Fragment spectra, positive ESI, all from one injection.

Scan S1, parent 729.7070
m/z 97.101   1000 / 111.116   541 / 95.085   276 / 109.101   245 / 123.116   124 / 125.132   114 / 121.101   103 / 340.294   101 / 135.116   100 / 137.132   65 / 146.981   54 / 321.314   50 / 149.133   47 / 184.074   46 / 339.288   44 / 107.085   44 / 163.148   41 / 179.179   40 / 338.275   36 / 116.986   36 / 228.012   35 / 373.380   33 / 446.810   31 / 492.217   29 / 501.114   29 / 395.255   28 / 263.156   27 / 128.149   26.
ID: Tentative composition C49H93O3+. A better scan would help confirm this. Confidence 0.74. Retention 4518 s.

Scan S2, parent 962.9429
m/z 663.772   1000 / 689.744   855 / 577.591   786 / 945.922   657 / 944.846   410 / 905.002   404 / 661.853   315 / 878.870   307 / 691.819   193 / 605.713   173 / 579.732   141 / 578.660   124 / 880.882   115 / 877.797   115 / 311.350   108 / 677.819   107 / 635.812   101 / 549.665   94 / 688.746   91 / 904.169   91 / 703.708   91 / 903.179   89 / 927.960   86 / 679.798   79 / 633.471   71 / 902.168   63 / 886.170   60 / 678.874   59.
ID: Losses from the precursor: NH3 to 945.922. Tentative composition C62H124NO5+. A better scan would help confirm this. Retention 4522 s.

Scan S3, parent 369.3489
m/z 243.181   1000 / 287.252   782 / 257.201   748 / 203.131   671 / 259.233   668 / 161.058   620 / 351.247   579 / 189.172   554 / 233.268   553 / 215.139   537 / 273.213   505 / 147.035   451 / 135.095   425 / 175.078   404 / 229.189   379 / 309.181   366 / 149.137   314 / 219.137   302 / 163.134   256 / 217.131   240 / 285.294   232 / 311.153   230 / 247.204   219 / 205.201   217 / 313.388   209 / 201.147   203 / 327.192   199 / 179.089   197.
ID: The ion is C27H45+. A better scan would help confirm this. Much of the strong signal is not assigned to this ion. Retention 4538 s.

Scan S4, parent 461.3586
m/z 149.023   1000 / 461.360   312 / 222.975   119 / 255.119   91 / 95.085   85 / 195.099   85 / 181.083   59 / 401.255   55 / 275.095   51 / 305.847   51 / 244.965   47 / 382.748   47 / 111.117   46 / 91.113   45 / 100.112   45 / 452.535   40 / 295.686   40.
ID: Tentative composition C29H49O4+. A better scan would help confirm this. Confidence 0.78. Retention 4543 s.
Possible structures for C29H48O4 [M+H]+ (probability): 1-O-decyl 2-O-undecyl benzene-1,2-dicarboxylate, CCCCCCCCCCCOC(=O)c1ccccc1C(=O)OCCCCCCCCCC: 19%; 1-O-decyl 2-O-(9-methyldecyl) benzene-1,2-dicarboxylate, CCCCCCCCCCOC(=O)c1ccccc1C(=O)OCCCCCCCCC(C)C: 4%; 1-O-hexadecyl 2-O-(3-methylbutyl) benzene-1,2-dicarboxylate, CCCCCCCCCCCCCCCCOC(=O)c1ccccc1C(=O)OCCC(C)C: 3%; 2-O-(8-methylnonyl) 1-O-undecyl benzene-1,2-dicarboxylate, CCCCCCCCCCCOC(=O)c1ccccc1C(=O)OCCCCCCCC(C)C: 3%; 2-O-hexan-3-yl 1-O-pentadecyl benzene-1,2-dicarboxylate, CCCCCCCCCCCCCCCOC(=O)c1ccccc1C(=O)OC(CC)CCC: 3%; something else: 68%

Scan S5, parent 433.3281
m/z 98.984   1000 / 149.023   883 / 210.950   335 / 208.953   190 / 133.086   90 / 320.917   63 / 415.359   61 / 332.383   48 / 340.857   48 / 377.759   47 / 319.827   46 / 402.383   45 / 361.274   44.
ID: Tentative composition C27H45O4+. Retention 4547 s.

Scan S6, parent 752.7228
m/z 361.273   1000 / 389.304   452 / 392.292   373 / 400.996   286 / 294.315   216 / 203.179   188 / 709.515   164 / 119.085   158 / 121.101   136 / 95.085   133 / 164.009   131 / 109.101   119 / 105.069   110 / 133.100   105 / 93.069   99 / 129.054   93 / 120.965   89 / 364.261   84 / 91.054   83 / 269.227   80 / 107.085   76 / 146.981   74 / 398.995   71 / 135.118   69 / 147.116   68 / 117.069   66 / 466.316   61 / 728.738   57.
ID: Tentative composition C51H94NO2+. A better scan would help confirm this. Retention 4549 s.

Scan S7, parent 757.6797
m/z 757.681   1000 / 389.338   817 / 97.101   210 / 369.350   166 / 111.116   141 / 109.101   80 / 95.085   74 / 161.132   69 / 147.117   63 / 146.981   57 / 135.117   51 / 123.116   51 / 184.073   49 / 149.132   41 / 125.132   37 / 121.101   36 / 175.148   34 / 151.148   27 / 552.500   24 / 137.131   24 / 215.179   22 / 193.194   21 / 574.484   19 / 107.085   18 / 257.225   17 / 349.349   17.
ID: Likely the lipid CE 24:1 (C51H90O2, [M+Na]+). Confidence 0.72. Retention 4552 s.

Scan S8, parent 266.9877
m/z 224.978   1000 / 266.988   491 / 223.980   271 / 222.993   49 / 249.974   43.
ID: Likely inorganic or metal-containing ion. Confidence 0.80. Retention 4561 s.

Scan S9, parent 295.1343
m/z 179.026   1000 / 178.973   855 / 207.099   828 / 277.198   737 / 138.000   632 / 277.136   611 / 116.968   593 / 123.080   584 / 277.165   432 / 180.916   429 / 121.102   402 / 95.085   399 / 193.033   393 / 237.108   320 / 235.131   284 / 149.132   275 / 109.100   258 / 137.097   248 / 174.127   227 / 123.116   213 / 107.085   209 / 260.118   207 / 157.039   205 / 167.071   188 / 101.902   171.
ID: Fragments with one fitting formula: 149.132 C11H17+, 123.116 C9H15+, 123.080 C8H11O+, 109.100 C8H13+, 95.085 C7H11+. No confident formula. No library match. Retention 4568 s.

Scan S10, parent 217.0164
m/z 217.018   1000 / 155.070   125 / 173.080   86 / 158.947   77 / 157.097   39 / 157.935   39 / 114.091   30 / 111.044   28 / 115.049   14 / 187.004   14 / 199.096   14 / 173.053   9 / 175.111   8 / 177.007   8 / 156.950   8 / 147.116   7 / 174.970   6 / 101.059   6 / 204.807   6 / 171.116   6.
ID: Fragments with one fitting formula: 111.044 C6H7O2+. No confident formula. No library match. Retention 4570 s.

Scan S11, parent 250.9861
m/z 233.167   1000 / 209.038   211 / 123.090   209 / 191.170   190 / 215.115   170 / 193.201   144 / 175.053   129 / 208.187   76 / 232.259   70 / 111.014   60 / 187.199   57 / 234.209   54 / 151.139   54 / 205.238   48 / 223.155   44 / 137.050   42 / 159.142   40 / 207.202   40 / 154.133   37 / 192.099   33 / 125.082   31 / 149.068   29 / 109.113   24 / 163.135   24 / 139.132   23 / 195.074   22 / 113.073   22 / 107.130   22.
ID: Likely inorganic or metal-containing ion. A better scan would help confirm this. Confidence 0.78. Retention 4582 s.

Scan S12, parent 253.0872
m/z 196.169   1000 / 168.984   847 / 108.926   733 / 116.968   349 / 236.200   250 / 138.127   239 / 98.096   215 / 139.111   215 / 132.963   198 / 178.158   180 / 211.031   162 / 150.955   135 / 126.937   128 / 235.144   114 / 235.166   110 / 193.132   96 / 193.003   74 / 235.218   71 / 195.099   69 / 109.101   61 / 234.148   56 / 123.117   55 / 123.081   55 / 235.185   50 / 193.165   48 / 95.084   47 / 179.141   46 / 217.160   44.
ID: Fragments with one fitting formula: 139.111 C9H15O+, 109.101 C8H13+. No confident formula. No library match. Retention 4589 s.

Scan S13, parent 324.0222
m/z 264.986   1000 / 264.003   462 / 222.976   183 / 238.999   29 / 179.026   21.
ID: Losses from the precursor: C2H4O2 to 264.003. Candidate ion formulas, none certain: C11H12NNaO7P+ (score 0.50, explains 89%); C6H16NO10P2+ (score 0.09, explains 89%). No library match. Retention 4594 s.

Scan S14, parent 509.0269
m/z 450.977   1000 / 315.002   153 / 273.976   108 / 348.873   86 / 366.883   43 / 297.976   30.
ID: Likely inorganic or metal-containing ion. Confidence 0.80. Retention 4595 s.

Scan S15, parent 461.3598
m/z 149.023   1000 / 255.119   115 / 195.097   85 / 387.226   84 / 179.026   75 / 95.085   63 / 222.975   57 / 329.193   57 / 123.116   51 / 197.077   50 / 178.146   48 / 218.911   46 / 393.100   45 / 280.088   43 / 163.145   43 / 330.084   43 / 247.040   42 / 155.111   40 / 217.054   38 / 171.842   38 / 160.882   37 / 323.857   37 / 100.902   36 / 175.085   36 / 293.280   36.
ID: Tentative composition C29H49O4+. Confidence 0.72. Retention 4604 s.
Possible structures for C29H48O4 [M+H]+ (probability): 1-O-decyl 2-O-undecyl benzene-1,2-dicarboxylate, CCCCCCCCCCCOC(=O)c1ccccc1C(=O)OCCCCCCCCCC: 11%; 2-henicosoxycarbonylbenzoic acid, CCCCCCCCCCCCCCCCCCCCCOC(=O)c1ccccc1C(=O)O: 4%; something else: 85%

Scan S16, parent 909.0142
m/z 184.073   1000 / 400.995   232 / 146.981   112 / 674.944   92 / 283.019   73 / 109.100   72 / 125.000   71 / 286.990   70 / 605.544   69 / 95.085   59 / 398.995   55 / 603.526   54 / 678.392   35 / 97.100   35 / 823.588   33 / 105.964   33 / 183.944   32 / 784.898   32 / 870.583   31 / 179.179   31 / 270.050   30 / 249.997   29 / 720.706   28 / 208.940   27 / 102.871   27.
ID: Fragments with one fitting formula: 109.100 C8H13+, 95.085 C7H11+. No confident formula. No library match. Retention 4606 s.

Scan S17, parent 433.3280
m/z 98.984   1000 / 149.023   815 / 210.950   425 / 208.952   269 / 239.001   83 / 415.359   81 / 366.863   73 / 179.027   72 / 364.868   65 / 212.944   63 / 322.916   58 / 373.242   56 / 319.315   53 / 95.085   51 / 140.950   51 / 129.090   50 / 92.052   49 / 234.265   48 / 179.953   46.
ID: Assigned ions: 149.023 C8H5O3+, 129.090 C7H13O2+, 95.085 C7H11+. Tentative composition C27H45O4+. Retention 4613 s.

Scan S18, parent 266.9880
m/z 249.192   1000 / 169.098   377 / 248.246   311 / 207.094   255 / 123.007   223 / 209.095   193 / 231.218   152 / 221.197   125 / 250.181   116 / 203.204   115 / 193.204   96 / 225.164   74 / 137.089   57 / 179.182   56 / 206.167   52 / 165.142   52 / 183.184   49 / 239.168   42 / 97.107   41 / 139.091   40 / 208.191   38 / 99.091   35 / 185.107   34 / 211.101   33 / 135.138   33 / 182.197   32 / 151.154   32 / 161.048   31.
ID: Likely inorganic or metal-containing ion. A better scan would help confirm this. Confidence 0.78. Retention 4622 s.

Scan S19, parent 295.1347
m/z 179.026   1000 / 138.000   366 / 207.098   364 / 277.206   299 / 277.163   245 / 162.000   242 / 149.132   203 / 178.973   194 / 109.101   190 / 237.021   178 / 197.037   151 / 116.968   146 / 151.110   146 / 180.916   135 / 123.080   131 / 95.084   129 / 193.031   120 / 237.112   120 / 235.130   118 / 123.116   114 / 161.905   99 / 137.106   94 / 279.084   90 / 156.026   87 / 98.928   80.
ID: Fragments with one fitting formula: 149.132 C11H17+, 123.116 C9H15+, 109.101 C8H13+. No confident formula. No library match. Retention 4630 s.

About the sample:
Organism: Homo sapiens
Instrument: LTQ Orbitrap Velos
Preparation in this study: MPLEx chloroform/methanol extraction; lipid (organic) phase dried and analysed by LC-MS/MS in positive mode on an LTQ Orbitrap Velos.
Method: lipidomics, positive mode
Time: 3 hours
Treatment: MERS-CoV delta35 mutant infection
Material: Calu-3 2B4 cells
Study: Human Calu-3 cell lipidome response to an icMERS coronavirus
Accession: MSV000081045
